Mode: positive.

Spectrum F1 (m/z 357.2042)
strong (>30%): 357.2034 [C20H30NaO4+ (precursor)]
medium (5-30%): 317.2084 290.2247 [C19H30O2+•] 289.2159 [C19H29O2+ (loss of CHNaO2)] 274.0525 201.1637 [C15H21+] 149.0233 [C8H5O3+] 127.0755 [C7H11O2+] 95.0860 [C7H11+] 91.0557
weak (<5%): 121.1013 [C9H13+] 109.1014 [C8H13+] 83.0499 [C5H7O+] 81.0705 [C6H9+]
Ion formula probably C20H30NaO4+. This ion alone may not settle the call. tR 322 s.

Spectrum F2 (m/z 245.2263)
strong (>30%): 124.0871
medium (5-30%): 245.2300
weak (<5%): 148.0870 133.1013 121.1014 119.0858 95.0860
Composition C18H29+; not identified further. This ion alone may not settle the call. Some main peaks are unassigned, so the spectrum may be mixed. tR 322 s.

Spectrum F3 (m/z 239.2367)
strong (>30%): 123.1169 [C9H15+] 109.1015 [C8H13+] 95.0860 [C7H11+] 91.0547 81.0705 [C6H9+]
medium (5-30%): 221.1899 137.1324 [C10H17+] 135.1168 121.1013 [C9H13+] 119.0857 97.1016 [C7H13+] 85.0653 [C5H9O+] 85.0289 83.0861 [C6H11+]
Composition C16H31O+; not identified further. tR 323 s.

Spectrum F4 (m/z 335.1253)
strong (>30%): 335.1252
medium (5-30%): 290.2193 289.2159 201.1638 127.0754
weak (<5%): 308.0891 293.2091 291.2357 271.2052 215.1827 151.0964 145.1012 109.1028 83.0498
Composition C19H20NaO4+; not identified further. This ion alone may not settle the call. tR 324 s.

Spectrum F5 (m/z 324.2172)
strong (>30%): 307.2271 289.2162 149.0233 [C8H5O3+] 109.1015 [C8H13+] 95.0860 [C7H11+] 83.0861 [C6H11+] 81.0705 [C6H9+]
medium (5-30%): 247.2419 149.1326 [C11H17+] 135.1169 [C10H15+] 135.0804 [C9H11O+] 121.1014 [C9H13+] 107.0858 [C8H11+] 97.1015 [C7H13+]
Likely formula C18H26O4 ([M+NH4]+, ion C18H30NO4+). tR 324 s.
Chance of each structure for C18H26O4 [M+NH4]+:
  0.11 1-O-butyl 2-O-hexyl benzene-1,2-dicarboxylate, CCCCCCOC(=O)c1ccccc1C(=O)OCCCC
  0.89 something else

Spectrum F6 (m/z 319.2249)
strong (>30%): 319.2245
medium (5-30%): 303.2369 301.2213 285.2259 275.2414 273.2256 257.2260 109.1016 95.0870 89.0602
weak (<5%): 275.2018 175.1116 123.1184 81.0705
Composition C18H32NaO3+; not identified further. This ion alone may not settle the call. tR 325 s.

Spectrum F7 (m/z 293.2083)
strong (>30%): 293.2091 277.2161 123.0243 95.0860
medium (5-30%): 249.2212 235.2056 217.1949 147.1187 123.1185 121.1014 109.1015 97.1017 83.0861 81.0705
Low-mass fragments fit 109.1015 C8H13+, 97.1017 C7H13+, 95.0860 C7H11+, 83.0861 C6H11+, 81.0705 C6H9+. No confident formula. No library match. tR 325 s.

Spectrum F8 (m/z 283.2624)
strong (>30%): 265.2522 247.2417 [C18H31+ (loss of 2 H2O)] 163.1479 149.1324 [C11H17+] 135.1168 [C10H15+] 121.1013 [C9H13+] 109.1014 [C8H13+] 107.0858 [C8H11+] 97.1015 [C7H13+] 97.0652 [C6H9O+] 95.0859 [C7H11+] 85.1017 [C6H13+] 83.0861 [C6H11+] 81.0704 [C6H9+]
Likely formula C18H34O2 ([M+H]+, ion C18H35O2+). tR 325 s.

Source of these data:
Mass spectrometer: Q Exactive
Preparation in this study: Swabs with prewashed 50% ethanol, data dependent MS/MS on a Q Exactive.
Sample metadata: run type: pooled QC
Data set: MS Group 4 Person 4.1 through 4.4
Repository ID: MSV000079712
